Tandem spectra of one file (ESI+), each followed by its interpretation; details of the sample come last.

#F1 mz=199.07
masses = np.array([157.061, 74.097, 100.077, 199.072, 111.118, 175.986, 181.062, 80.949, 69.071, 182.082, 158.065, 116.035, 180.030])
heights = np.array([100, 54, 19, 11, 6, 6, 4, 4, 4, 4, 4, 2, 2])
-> By mass alone: 157.061 C6H9N2O3+, 100.077 C5H10NO+. RT = 628 s

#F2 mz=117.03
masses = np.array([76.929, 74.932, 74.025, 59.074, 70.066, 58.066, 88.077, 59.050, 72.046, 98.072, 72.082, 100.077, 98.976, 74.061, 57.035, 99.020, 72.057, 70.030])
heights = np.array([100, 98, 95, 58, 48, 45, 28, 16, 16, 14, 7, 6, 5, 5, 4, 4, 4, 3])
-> No confident match or formula. RT = 629 s

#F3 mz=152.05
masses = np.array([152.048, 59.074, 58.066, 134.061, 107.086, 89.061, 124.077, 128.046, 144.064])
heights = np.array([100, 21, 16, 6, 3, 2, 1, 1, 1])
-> By mass alone: 89.061 C4H9O2+. RT = 629 s

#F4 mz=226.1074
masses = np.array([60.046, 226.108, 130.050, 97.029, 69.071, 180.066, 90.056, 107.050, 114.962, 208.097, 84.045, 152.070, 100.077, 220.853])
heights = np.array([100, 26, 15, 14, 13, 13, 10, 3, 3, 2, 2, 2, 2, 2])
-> By mass alone: 130.050 C5H8NO3+, 97.029 C5H5O2+, 90.056 C3H8NO2+. RT = 630 s

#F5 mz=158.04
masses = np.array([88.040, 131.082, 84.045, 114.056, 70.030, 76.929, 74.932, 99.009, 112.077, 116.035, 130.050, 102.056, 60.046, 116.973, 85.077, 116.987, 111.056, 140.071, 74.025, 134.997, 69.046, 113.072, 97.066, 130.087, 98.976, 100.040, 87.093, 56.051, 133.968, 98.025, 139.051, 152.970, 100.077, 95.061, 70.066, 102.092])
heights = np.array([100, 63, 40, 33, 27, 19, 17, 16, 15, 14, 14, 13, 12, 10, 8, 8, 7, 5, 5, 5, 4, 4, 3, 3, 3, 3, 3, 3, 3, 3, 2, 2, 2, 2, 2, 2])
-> By mass alone: 111.056 C5H7N2O+, 84.045 C4H6NO+. Possible markers: 84.045 (glutamate or glutamine fragment). RT = 630 s

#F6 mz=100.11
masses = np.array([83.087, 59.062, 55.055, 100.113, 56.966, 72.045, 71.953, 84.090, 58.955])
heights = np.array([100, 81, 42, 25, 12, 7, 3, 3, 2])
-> Unassigned. RT = 635 s

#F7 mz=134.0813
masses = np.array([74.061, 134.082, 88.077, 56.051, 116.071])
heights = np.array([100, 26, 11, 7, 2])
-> By mass alone: 88.077 C4H10NO+. RT = 638 s

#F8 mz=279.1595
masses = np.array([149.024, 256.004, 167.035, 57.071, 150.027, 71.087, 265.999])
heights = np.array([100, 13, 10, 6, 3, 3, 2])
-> No confident match or formula. RT = 642 s

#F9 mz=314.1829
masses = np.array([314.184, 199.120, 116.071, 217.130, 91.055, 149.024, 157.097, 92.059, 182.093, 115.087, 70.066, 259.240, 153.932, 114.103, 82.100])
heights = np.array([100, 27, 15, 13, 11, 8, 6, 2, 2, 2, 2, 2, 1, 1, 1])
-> By mass alone: 116.071 C5H10NO2+, 115.087 C5H11N2O+, 114.103 C5H12N3+, 91.055 C7H7+. Possible markers: 91.055 (benzyl or tropylium). RT = 644 s

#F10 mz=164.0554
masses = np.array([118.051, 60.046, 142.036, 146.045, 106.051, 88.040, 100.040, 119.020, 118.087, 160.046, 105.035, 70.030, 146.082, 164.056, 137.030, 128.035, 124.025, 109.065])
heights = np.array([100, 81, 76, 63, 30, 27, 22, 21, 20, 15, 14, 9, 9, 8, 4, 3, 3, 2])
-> By mass alone: 146.045 C5H8NO4+, 118.051 C4H8NO3+, 106.051 C3H8NO3+, 100.040 C4H6NO2+, 88.040 C3H6NO2+. RT = 647 s

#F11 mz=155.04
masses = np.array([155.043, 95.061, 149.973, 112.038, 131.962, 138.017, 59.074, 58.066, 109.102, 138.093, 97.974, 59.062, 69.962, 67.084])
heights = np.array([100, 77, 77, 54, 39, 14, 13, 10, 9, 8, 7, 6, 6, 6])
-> By mass alone: 95.061 C5H7N2+. RT = 650 s

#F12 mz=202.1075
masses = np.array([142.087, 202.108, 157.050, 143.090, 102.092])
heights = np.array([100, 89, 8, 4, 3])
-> By mass alone: 142.087 C7H12NO2+. RT = 663 s

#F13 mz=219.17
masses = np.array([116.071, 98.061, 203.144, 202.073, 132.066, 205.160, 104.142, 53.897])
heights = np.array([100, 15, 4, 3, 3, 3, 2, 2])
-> By mass alone: 116.071 C5H10NO2+. RT = 664 s

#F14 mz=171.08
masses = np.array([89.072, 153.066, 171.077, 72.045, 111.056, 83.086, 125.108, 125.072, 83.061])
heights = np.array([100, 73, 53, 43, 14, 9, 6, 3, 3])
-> By mass alone: 83.086 C6H11+. RT = 664 s

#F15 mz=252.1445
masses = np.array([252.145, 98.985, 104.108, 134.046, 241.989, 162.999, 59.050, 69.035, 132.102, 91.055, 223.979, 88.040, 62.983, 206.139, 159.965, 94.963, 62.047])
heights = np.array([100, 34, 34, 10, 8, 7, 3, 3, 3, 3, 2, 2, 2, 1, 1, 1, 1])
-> By mass alone: 132.102 C6H14NO2+, 104.108 C5H14NO+. Possible markers: 104.108 (choline). RT = 665 s

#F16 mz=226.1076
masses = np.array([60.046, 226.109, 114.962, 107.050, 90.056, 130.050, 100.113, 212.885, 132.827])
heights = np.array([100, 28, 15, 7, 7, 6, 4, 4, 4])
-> By mass alone: 130.050 C5H8NO3+, 107.050 C7H7O+, 90.056 C3H8NO2+. RT = 672 s

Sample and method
Species: Rhodospirillales_bacterium
Mass spectrometer: Q Exactive
Study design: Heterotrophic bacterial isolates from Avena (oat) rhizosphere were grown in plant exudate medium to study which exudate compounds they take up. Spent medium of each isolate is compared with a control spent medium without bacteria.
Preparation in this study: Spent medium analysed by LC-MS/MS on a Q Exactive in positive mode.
Sample metadata: treatment: bacterial isolate incubation in plant exudates; strain: URHD0017; method: Q Exactive, positive mode, LC-MS/MS; material: spent medium
Title: Avena isolates exudates uptake
Keywords: Avena, isolates, exudates, uptake
Accession: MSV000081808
